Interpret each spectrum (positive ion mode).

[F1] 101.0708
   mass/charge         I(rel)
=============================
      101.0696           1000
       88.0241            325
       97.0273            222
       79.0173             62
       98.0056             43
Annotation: Ion C4H9N2O+, likely [M+H]+ of C4H8N2O; structure open. Retention time: 8.0 min.

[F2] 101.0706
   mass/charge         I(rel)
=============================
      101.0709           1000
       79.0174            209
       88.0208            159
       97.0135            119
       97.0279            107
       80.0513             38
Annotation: Ion C4H9N2O+, likely [M+H]+ of C4H8N2O; structure open. Retention time: 8.1 min.

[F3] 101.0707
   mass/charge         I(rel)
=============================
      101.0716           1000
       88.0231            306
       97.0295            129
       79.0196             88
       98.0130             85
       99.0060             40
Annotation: Ion C4H9N2O+, likely [M+H]+ of C4H8N2O; structure open. Retention time: 8.1 min.

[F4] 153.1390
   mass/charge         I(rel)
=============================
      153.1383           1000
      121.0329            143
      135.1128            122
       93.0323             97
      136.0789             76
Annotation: Tentative composition C9H17N2+. This scan alone may not settle the call. Retention time: 8.2 min.

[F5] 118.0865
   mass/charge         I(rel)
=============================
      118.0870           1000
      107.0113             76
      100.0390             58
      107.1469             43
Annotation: Ion formula C5H12NO2+; adduct and structure open. This scan alone may not settle the call. Retention time: 8.4 min.

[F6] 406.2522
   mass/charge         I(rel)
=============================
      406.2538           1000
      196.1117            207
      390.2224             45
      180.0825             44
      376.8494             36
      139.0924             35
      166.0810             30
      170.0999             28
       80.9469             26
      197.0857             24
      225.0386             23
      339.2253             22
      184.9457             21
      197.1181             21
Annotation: Tentative composition C30H32N+. This scan alone may not settle the call. Retention time: 8.5 min.

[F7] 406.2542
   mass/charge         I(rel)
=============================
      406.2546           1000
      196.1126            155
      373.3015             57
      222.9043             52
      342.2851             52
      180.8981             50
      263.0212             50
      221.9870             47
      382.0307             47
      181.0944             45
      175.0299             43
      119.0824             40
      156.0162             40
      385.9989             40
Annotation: Tentative composition C30H32N+. This scan alone may not settle the call. Retention time: 8.5 min.

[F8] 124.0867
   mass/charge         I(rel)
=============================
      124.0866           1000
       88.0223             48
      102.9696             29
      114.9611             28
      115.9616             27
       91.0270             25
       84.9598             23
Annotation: Ion formula C6H10N3+; adduct and structure open. This scan alone may not settle the call. Retention time: 8.6 min.

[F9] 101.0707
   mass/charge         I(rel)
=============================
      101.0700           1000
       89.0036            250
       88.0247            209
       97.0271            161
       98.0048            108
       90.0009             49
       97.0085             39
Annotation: Ion C4H9N2O+, likely [M+H]+ of C4H8N2O; structure open. Retention time: 8.6 min.

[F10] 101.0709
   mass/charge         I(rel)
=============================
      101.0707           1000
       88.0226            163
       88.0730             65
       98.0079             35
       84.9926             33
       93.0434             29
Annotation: Ion C4H9N2O+, likely [M+H]+ of C4H8N2O; structure open. Retention time: 8.6 min.

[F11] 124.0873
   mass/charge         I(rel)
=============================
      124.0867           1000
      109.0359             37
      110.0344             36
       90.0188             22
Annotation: Tentative composition C6H10N3+. This scan alone may not settle the call. Retention time: 8.6 min.

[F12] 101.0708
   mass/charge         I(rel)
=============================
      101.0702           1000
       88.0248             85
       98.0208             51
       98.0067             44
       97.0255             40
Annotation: Tentative composition C4H9N2O+. This scan alone may not settle the call. Retention time: 8.6 min.

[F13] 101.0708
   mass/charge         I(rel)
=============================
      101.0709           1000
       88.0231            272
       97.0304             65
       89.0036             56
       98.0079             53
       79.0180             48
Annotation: Ion C4H9N2O+, likely [M+H]+ of C4H8N2O; structure open. Retention time: 8.6 min.

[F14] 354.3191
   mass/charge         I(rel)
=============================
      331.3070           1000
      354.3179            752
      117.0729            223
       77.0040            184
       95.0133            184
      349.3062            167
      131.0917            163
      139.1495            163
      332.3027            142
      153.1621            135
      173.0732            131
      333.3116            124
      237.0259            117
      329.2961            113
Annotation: No formula scored well. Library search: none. Retention time: 8.7 min.

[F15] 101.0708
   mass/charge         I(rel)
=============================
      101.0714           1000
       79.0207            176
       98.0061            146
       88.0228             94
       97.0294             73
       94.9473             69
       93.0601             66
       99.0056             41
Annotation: Tentative composition C4H9N2O+. This scan alone may not settle the call. Retention time: 8.7 min.

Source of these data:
Mass spectrometer: maXis
Run type: blank
Study: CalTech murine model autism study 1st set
Keywords: mouse, autism, fecal, brain, placenta, intestine
Accession: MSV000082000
